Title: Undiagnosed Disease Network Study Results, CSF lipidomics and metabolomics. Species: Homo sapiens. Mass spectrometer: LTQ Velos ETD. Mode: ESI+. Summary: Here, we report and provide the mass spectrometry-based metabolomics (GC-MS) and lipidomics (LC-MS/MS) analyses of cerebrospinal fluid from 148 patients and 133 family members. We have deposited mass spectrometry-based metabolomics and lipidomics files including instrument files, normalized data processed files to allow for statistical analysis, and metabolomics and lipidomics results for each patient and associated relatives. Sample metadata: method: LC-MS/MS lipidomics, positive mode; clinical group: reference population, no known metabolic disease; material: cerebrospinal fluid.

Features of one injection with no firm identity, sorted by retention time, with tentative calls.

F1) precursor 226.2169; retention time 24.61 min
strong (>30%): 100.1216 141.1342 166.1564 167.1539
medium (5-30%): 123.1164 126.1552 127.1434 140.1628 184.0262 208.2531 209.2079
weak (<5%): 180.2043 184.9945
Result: Best ion formula, uncertain: C14H28NO+. This scan alone may not settle the call.

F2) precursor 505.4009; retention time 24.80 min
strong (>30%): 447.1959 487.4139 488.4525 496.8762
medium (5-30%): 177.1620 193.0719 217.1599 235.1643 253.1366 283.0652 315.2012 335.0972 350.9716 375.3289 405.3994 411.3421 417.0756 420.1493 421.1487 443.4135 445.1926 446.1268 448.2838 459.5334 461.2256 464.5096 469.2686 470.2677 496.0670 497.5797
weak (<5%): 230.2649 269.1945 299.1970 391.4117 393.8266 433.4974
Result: Best ion formula, uncertain: C30H53N2O4+. This scan alone may not settle the call.

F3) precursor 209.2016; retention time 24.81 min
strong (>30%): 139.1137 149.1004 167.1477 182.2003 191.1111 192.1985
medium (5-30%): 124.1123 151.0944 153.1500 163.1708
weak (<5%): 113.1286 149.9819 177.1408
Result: Best ion formula, uncertain: C13H25N2+. This scan alone may not settle the call.

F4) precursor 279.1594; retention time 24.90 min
strong (>30%): 149.0238 [C8H5O3+ (loss of C8H18O)]
medium (5-30%): 279.1573 [C16H23O4+ precursor]
Result: C16H23O4+; most likely C16H22O4 as [M+H]+. No structure assigned. This scan alone may not settle the call.
Structure candidates for C16H22O4 [M+H]+, most likely first: Diisobutyl phthalate, CC(C)COC(=O)c1ccccc1C(=O)OCC(C)C (23%) | Octyl hydrogen phthalate, CCCCCCCCOC(=O)c1ccccc1C(=O)O (5%) | Dibutyl phthalate, CCCCOC(=O)c1ccccc1C(=O)OCCCC (5%) | none of these (67%)

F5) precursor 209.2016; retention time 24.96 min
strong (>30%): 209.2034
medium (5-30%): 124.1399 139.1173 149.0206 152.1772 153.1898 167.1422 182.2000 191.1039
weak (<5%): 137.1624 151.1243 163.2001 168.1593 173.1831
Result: Best ion formula, uncertain: C13H25N2+. This scan alone may not settle the call.

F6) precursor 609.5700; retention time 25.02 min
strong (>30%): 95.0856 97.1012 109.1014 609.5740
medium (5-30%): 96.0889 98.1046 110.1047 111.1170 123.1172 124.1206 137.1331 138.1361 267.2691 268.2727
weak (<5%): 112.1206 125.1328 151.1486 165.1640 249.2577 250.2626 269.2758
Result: Small ions: 151.1486 C11H19+, 137.1331 C10H17+, 125.1328 C9H17+, 123.1172 C9H15+, 111.1170 C8H15+, 109.1014 C8H13+, 97.1012 C7H13+, 95.0856 C7H11+. Formula: undetermined. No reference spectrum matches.

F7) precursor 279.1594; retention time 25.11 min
strong (>30%): 149.0237 [C8H5O3+ (loss of C8H18O)]
medium (5-30%): 279.1562
Result: C16H23O4+; most likely C16H22O4 as [M+H]+. No structure assigned.
Structure candidates for C16H22O4 [M+H]+, most likely first: Dibutyl phthalate, CCCCOC(=O)c1ccccc1C(=O)OCCCC (30%) | Diisobutyl phthalate, CC(C)COC(=O)c1ccccc1C(=O)OCC(C)C (6%) | Octyl hydrogen phthalate, CCCCCCCCOC(=O)c1ccccc1C(=O)O (6%) | none of these (58%)

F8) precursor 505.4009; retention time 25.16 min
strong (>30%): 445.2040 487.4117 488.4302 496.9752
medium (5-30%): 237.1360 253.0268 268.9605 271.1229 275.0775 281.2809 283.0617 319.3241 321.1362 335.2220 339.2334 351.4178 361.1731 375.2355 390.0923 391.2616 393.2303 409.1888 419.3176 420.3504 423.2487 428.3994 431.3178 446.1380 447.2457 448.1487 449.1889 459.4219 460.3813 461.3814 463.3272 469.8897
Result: Best ion formula, uncertain: C30H53N2O4+. This scan alone may not settle the call.
